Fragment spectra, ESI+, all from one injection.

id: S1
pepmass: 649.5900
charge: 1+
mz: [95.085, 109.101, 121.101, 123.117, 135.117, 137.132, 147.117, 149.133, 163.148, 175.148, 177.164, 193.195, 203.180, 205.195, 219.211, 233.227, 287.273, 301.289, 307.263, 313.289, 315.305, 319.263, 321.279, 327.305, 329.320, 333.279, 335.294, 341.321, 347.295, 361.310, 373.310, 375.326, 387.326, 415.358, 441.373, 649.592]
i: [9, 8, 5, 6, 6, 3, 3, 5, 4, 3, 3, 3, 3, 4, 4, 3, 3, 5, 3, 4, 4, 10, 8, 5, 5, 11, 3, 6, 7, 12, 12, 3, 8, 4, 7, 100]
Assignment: Tentative composition C45H77O2+. (p = 0.77). It comes off at 28.4 min.
Fragment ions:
95.085 = C7H11+
109.101 = C8H13+
121.101 = C9H13+
123.117 = C9H15+
135.117 = C10H15+
137.132 = C10H17+
147.117 = C11H15+
149.133 = C11H17+
163.148 = C12H19+
175.148 = C13H19+
177.164 = C13H21+
193.195 = C14H25+
203.180 = C15H23+
205.195 = C15H25+
219.211 = C16H27+
233.227 = C17H29+
287.273 = C21H35+
301.289 = C22H37+
307.263 = C20H35O2+
313.289 = C23H37+
315.305 = C23H39+
319.263 = C21H35O2+
321.279 = C21H37O2+
327.305 = C24H39+
329.320 = C24H41+
333.279 = C22H37O2+
335.294 = C22H39O2+
341.321 = C25H41+
347.295 = C23H39O2+
361.310 = C24H41O2+
373.310 = C25H41O2+
375.326 = C25H43O2+
387.326 = C26H43O2+
415.358 = C28H47O2+
441.373 = C30H49O2+
649.592 = C45H77O2+ precursor

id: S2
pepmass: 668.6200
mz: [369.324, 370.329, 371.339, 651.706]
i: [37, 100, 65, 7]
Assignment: Tentative composition C41H82NO5+. This scan alone may not settle the call. (p = 0.53). It comes off at 28.5 min.

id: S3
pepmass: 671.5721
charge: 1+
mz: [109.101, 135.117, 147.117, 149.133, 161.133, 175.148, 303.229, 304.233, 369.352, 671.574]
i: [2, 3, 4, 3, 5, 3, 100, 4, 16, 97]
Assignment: A weak lead: CE 18:2, C45H76O2, [M+Na]+. (p = 0.58). It comes off at 28.3 min.
Fragment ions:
147.117 = C11H15+
161.133 = C12H17+
303.229 = C18H32NaO2+
369.352 = C27H45+
671.574 = C45H76NaO2+ precursor

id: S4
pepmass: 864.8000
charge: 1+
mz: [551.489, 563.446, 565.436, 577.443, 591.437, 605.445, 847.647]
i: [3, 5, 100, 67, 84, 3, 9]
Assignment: Tentative composition C54H106NO6+. This scan alone may not settle the call. Some main peaks are unassigned, so the spectrum may be mixed. It comes off at 28.2 min.

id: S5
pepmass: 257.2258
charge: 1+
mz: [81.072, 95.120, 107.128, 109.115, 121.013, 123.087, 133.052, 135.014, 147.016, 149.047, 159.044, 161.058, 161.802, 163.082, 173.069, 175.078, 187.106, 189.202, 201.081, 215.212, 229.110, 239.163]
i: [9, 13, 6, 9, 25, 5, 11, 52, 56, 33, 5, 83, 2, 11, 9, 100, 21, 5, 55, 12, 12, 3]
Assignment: Composition C19H29+; not identified further. This scan alone may not settle the call. Some main peaks are unassigned, so the spectrum may be mixed. It comes off at 28.4 min.

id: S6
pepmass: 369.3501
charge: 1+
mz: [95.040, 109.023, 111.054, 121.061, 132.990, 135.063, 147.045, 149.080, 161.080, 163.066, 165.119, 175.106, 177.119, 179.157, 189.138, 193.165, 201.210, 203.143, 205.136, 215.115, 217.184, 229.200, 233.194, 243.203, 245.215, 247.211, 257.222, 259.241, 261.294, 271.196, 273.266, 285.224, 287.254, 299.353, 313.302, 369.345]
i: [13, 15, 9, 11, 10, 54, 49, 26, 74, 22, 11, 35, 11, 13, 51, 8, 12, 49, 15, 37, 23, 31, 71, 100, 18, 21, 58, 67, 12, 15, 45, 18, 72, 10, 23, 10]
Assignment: Tentative composition C27H45+. This scan alone may not settle the call. Some main peaks are unassigned, so the spectrum may be mixed. It comes off at 28.3 min.

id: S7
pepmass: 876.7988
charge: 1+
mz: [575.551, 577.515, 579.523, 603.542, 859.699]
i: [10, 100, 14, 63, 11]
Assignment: Composition C55H106NO6+; not identified further. This scan alone may not settle the call. It comes off at 28.2 min.

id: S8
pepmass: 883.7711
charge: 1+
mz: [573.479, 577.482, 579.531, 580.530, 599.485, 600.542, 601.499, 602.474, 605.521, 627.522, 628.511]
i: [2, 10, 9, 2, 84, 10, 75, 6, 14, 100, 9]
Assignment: Tentative composition C55H104NaO6+. This scan alone may not settle the call. Some main peaks are unassigned, so the spectrum may be mixed. It comes off at 28.6 min.

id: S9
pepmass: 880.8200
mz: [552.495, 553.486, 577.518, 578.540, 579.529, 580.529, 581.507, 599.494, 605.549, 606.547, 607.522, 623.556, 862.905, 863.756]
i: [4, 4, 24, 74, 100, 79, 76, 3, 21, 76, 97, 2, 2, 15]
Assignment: Tentative composition C55H108NO6+. The selected precursor is its M+2 isotope peak. It comes off at 28.5 min.

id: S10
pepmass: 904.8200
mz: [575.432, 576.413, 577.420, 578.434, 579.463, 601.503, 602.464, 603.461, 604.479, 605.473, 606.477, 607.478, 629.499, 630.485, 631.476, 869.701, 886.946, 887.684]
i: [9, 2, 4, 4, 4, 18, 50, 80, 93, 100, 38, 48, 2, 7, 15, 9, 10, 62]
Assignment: Tentative composition C57H108NO6+. The selected precursor is its M+2 isotope peak. It comes off at 28.2 min.

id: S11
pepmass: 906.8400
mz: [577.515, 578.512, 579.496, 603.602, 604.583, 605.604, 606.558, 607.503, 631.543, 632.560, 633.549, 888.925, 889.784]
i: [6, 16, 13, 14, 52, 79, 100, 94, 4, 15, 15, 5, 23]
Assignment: Tentative composition C57H110NO6+. The selected precursor is its M+2 isotope peak. It comes off at 28.5 min.

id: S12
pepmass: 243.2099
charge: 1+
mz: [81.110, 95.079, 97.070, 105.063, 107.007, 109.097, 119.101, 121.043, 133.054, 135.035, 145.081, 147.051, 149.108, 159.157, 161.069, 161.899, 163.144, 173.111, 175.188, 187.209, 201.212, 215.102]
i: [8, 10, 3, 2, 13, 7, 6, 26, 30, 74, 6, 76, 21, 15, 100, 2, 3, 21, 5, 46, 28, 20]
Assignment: Composition C18H27+; not identified further. This scan alone may not settle the call. Some main peaks are unassigned, so the spectrum may be mixed. It comes off at 28.4 min.

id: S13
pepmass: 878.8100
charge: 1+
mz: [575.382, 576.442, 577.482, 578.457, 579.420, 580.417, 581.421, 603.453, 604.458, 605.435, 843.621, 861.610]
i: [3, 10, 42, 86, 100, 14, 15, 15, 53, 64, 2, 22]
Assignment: Tentative composition C55H106NO6+. The selected precursor is its M+2 isotope peak. It comes off at 28.2 min.

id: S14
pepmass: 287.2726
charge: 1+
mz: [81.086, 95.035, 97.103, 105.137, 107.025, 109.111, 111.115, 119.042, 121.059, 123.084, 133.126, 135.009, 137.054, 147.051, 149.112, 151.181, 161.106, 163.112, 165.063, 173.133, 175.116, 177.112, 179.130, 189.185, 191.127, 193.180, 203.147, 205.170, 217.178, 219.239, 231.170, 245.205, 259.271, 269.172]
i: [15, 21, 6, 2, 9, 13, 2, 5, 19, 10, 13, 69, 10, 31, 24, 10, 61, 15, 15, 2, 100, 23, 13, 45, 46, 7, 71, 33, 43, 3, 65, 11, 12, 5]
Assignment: Composition C21H35+; not identified further. This scan alone may not settle the call. Some main peaks are unassigned, so the spectrum may be mixed. It comes off at 28.4 min.

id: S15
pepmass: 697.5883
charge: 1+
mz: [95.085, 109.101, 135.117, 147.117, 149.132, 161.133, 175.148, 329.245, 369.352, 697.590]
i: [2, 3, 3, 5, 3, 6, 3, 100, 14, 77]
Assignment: C47H78NaO2+; most likely C47H78O2 as [M+Na]+. No structure assigned. Likely class: Steroids and steroid derivatives. (p = 0.95). It comes off at 28.5 min.
Fragment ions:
147.117 = C11H15+
161.133 = C12H17+
329.245 = C20H34NaO2+
369.352 = C27H45+
697.590 = C47H78NaO2+ precursor

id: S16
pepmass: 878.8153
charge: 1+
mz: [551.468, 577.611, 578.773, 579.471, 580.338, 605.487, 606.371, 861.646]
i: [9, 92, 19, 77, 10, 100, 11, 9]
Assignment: Tentative composition C55H108NO6+. Some main peaks are unassigned, so the spectrum may be mixed. It comes off at 28.5 min.

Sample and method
Organism or sample type: Homo sapiens
Instrument: LTQ Velos ETD
Material: blood plasma
Method: LC-MS/MS lipidomics positive mode
Clinical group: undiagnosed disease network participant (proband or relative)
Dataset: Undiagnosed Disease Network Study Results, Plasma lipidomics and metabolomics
